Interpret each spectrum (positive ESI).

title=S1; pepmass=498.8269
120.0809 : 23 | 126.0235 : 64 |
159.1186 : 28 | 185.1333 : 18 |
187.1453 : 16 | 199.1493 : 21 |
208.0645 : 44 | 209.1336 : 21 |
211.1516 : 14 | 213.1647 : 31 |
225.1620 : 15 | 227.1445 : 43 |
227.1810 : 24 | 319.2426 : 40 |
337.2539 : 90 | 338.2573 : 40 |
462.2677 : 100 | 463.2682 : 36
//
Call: Small ions: 159.1186 C12H15+, 120.0809 C8H10N+. No formula scored well. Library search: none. RT = 236 s

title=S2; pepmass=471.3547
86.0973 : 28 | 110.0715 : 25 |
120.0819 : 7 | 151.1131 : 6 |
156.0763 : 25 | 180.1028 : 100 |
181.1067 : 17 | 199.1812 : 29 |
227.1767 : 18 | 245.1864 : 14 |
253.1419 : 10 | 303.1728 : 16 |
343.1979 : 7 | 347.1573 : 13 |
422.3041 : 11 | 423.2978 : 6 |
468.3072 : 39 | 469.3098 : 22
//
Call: Small ions: 151.1131 C10H15O+, 120.0819 C8H10N+, 110.0715 C5H8N3+, 86.0973 C5H12N+. No formula scored well. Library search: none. RT = 242 s

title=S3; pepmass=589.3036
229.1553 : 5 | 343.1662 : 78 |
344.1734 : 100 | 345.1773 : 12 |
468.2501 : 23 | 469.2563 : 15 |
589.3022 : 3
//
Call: [M+H]+ of C33H40N4O6; best candidate, uncertain: C=CC1=C(C)C(CC2=NC(=Cc3[nH]c(CC4NC(=O)C(C)=C4CC)c(C)c3CCC(=O)O)C(CCC(=O)O)=C2C)NC1=O. Class: Tetrapyrroles and derivatives. RT = 246 s.
Annotated peaks: m/z 229.1553 C11H21N2O3+; m/z 343.1662 C19H23N2O4+; m/z 344.1734 C19H24N2O4+•; m/z 468.2501 C26H34N3O5+ (C7H7NO lost); m/z 589.3022 C33H41N4O6+ precursor
Possible structures for C33H40N4O6 [M+H]+ (probability): 54% C=CC1=C(C)C(CC2=NC(=Cc3[nH]c(CC4NC(=O)C(C)=C4CC)c(C)c3CCC(=O)O)C(CCC(=O)O)=C2C)NC1=O; 46% other

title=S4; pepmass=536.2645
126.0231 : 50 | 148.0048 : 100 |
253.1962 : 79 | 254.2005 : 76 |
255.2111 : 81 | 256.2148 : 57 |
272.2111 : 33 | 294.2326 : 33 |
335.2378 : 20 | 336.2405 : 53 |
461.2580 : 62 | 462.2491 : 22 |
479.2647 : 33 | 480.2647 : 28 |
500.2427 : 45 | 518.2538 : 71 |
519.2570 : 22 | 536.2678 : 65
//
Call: Likely formula C26H43NO7S ([M+Na]+, ion C26H43NNaO7S+). Class: Steroids and steroid derivatives. Another ion of the same compound would help confirm this. RT = 247 s.
Annotated peaks: m/z 126.0231 C2H8NO3S+; m/z 148.0048 C2H7NNaO3S+; m/z 336.2405 C16H34NO6+; m/z 536.2678 C26H43NNaO7S+ precursor

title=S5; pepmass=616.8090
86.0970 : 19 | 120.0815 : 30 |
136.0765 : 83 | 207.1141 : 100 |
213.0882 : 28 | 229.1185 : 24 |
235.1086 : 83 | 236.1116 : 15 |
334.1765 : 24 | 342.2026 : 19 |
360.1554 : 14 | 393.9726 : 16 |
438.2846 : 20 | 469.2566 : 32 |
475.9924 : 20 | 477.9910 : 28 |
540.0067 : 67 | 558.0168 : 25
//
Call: Small ions: 120.0815 C8H10N+, 86.0970 C5H12N+. No formula scored well. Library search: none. RT = 248 s

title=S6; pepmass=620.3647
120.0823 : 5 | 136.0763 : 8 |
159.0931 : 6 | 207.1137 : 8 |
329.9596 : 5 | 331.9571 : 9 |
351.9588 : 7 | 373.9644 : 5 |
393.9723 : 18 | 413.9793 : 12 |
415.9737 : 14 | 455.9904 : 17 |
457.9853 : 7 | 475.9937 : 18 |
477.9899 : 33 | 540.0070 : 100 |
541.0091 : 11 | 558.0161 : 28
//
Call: Tentative composition C31H50N5O8+. A better scan would help confirm this. Some main peaks are unassigned, so the spectrum may be mixed. RT = 249 s

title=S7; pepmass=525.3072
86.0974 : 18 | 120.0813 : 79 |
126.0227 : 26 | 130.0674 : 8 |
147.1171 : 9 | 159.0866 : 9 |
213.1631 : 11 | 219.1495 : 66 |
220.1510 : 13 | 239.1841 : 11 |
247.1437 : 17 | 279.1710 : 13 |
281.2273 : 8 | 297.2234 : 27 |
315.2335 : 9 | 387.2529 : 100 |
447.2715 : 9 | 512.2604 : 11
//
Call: Tentative composition C29H41N4O5+. A better scan would help confirm this. RT = 251 s.
Annotated peaks: m/z 86.0974 C5H12N+; m/z 120.0813 C8H10N+; m/z 147.1171 C11H15+; m/z 219.1495 C13H19N2O+; m/z 279.1710 C15H23N2O3+; m/z 281.2273 C21H29+; m/z 297.2234 C21H29O+; m/z 315.2335 C21H31O2+

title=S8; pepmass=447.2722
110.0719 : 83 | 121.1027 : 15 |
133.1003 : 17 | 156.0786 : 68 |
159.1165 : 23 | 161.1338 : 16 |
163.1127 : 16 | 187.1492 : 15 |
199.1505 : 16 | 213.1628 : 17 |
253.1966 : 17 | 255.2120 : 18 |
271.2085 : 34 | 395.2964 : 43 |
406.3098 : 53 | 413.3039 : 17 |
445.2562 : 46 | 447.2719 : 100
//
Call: Small ions: 161.1338 C12H17+, 121.1027 C9H13+. No formula scored well. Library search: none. RT = 256 s

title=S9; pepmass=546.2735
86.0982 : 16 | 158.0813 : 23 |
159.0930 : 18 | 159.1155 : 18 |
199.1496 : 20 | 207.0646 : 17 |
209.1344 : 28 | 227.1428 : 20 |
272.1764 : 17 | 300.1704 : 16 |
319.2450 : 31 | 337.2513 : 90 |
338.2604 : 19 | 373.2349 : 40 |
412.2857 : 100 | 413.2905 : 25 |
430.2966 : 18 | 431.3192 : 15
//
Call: Tentative composition C26H44NO9S+. RT = 256 s

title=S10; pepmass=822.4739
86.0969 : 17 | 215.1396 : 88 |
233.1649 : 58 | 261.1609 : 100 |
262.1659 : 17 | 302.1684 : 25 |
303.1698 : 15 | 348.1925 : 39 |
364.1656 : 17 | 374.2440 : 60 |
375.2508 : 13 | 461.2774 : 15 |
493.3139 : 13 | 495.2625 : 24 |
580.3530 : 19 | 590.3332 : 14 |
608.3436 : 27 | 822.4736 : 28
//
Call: Small ions: 86.0969 C5H12N+. No formula scored well. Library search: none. RT = 258 s

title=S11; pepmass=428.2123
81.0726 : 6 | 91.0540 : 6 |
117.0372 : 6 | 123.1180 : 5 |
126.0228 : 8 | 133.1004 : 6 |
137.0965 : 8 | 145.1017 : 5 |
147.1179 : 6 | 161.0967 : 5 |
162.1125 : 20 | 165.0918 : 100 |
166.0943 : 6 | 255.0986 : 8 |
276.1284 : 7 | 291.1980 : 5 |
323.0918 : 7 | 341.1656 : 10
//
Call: Likely formula C21H33NO6S ([M+H]+, ion C21H34NO6S+). Class: Benzopyrans. RT = 262 s.
Annotated peaks: m/z 91.0540 C7H7+; m/z 117.0372 C5H9OS+; m/z 123.1180 C9H15+; m/z 126.0228 C2H8NO3S+; m/z 137.0965 C9H13O+; m/z 145.1017 C11H13+; m/z 147.1179 C11H15+; m/z 161.0967 C11H13O+; m/z 162.1125 C7H16NO3+; m/z 165.0918 C10H13O2+; m/z 276.1284 C12H22NO4S+ (C9H12O2 lost); m/z 291.1980 C18H27O3+ (C3H7NO3S lost); m/z 341.1656 C17H27NO4S+•
Possible structures for C21H33NO6S [M+H]+ (probability): 12% Cc1c(C)c2c(c(C)c1O)CCC(C)(CCCC(C)C(=O)NCCS(=O)(=O)O)O2 (in silico); 88% other

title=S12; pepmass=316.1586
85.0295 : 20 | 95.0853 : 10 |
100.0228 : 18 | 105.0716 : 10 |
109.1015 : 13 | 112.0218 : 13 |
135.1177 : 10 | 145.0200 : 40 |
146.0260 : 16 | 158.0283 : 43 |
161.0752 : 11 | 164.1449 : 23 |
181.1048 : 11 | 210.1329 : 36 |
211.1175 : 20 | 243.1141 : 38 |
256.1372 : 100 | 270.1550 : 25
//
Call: Precursor loses CH2O2 to 270.1550, C2H4O2 to 256.1372. Formula candidates: C15H26NO4S+ 0.87. If right, neutral C15H25NO4S, [M+H]+. Under C15H26NO4S+: assigned ions: 270.1550 C14H24NO2S+, 256.1372 C13H22NO2S+, 211.1175 C12H19OS+, 210.1329 C12H20NS+, 181.1048 C11H17S+, 164.1449 C11H18N+, 158.0283 C6H8NO2S+, 135.1177 C10H15+, 112.0218 C5H6NS+, 109.1015 C8H13+, 100.0228 C4H6NS+, 95.0853 C7H11+, 85.0295 C4H5O2+. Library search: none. RT = 268 s

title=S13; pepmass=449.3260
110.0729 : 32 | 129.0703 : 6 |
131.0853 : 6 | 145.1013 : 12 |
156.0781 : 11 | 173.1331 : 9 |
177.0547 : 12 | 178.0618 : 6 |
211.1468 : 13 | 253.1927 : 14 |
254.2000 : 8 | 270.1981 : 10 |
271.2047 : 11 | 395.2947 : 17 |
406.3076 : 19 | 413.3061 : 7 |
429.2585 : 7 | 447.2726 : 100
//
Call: Tentative composition C27H45O5+. RT = 268 s

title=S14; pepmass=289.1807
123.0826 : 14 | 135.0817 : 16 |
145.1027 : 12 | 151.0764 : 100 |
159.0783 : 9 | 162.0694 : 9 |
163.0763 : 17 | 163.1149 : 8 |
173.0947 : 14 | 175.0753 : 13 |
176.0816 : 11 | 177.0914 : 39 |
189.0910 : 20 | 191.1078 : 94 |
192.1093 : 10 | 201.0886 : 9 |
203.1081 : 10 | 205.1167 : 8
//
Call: Likely formula C18H24O3 ([M+H]+, ion C18H25O3+). RT = 271 s.
Annotated peaks: m/z 135.0817 C9H11O+ (C9H14O2 lost); m/z 145.1027 C11H13+ (C7H12O3 lost); m/z 151.0764 C9H11O2+ (C9H14O lost); m/z 163.0763 C10H11O2+ (C8H14O lost); m/z 175.0753 C11H11O2+ (C7H14O lost); m/z 177.0914 C11H13O2+ (C7H12O lost); m/z 189.0910 C12H13O2+ (C6H12O lost); m/z 191.1078 C12H15O2+ (C6H10O lost); m/z 203.1081 C13H15O2+ (C5H10O lost)

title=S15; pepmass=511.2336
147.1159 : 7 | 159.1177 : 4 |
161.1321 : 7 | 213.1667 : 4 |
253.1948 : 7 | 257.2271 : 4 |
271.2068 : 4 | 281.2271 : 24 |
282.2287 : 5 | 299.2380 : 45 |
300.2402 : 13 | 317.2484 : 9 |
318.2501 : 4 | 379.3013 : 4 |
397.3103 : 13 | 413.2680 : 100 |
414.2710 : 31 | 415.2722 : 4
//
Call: Likely formula C24H40O8S ([M+Na]+, ion C24H40NaO8S+). RT = 274 s.
Annotated peaks: m/z 159.1177 C12H15+; m/z 257.2271 C19H29+; m/z 299.2380 C21H31O+; m/z 413.2680 C24H38NaO4+ (H2O4S lost)

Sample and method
Organism or sample type: Mus musculus
Instrument: maXis
Study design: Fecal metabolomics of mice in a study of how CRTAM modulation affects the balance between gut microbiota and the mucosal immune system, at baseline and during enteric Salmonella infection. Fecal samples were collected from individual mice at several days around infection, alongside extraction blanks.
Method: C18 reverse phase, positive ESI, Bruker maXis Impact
Health: unhealthy (Salmonella infected)
Treatment: Salmonella infection
Extract: 50% methanol
Time: day 15
Sex: female
Material: feces
Title: SEED - Mouse Fecal Samples
